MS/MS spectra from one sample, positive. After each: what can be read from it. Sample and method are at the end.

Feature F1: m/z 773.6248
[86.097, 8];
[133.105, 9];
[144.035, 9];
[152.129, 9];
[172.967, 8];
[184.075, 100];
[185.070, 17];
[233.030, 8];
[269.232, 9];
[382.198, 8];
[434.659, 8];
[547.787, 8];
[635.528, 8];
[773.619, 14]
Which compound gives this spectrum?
A weak lead: PC O-36:2, C44H86NO7P, [M+H]+. What was isolated is the M+1 isotope of that ion. Confidence 0.65. Retention 11.6 min.

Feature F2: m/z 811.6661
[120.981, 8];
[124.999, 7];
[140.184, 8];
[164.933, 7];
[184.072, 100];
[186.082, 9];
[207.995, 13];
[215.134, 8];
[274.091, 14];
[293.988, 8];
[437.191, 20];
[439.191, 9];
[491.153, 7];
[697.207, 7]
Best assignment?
Likely the lipid SM 42:3;O2 (C47H91N2O6P, [M+H]+). Confidence 0.74. Retention 6.6 min.

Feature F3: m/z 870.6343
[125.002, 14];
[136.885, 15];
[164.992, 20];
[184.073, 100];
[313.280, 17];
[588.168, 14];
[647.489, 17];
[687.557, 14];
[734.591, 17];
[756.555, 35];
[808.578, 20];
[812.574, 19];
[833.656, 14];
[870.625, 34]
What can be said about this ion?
Tentative composition C50H90NNaO7P+. Another ion of the same compound would help confirm this. Confidence 0.71. Retention 8.8 min.
Peak assignments: 164.992 = C2H7NaO5P+; 812.574 = C47H82NaO7P+•; 870.625 = C50H90NNaO7P+ (precursor)

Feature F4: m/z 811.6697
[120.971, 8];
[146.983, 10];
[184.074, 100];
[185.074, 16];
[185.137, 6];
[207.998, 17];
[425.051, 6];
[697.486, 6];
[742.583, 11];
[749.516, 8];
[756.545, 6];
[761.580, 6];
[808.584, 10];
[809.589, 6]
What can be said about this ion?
Likely the lipid SM 42:3;O2 (C47H91N2O6P, [M+H]+). Confidence 0.85. Retention 10.4 min.

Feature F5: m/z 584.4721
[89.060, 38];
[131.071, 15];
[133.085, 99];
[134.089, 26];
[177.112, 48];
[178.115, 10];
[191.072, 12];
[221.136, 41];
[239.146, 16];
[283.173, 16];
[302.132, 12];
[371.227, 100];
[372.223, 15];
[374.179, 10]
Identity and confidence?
Tentatively CCCCCCCCCCCCCCOCCOCCOCCOCCOCCOCCOCCOCCO or a related isomer (C30H62O9, [M+NH4]+). Likely class: Organooxygen compounds. Confidence 0.55. Retention 8.2 min.
Candidates for C30H62O9 [M+NH4]+, with the chance of each: CCCCCCCCCCCCCCOCCOCCOCCOCCOCCOCCOCCOCCO 55%; not listed 45%
Peak assignments: 89.060 = C4H9O2+; 131.071 = C6H11O3+; 133.085 = C6H13O3+; 177.112 = C8H17O4+; 283.173 = C12H27O7+; 371.227 = C16H35O9+; 372.223 = C15H34NO9+

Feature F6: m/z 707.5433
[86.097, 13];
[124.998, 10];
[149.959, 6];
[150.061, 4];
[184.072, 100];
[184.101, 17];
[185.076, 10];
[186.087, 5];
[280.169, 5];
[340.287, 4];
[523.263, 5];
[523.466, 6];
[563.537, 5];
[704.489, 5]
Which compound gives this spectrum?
Tentative composition C38H77NO8P+. What was isolated is the M+1 isotope of that ion. Confidence 0.52. Retention 9.5 min.

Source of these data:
Organism: Homo sapiens
Mass spectrometer: maXis
Material: mouth rinse
Method: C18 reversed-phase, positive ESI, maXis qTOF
Project: Cross Sectional CF Sputum Samples
